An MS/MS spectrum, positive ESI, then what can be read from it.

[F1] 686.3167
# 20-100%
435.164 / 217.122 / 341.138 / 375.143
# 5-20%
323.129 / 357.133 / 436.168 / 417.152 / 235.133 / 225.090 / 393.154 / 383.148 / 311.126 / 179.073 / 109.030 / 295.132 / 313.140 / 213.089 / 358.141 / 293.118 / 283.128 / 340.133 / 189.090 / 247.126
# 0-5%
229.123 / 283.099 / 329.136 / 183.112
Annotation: Formula candidates: C29H53NO15P+ (100% of fragment height). Low-mass fragments fit 109.030 C6H5O2+. Retention time: 496 s.

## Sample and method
Source given for the study: eudicotyledons
MS platform: Maxis II q-TOF
Preparation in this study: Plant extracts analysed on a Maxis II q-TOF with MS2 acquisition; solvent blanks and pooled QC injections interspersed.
Data set: Various plant parts
Tags: Euphorbia, LC-MS
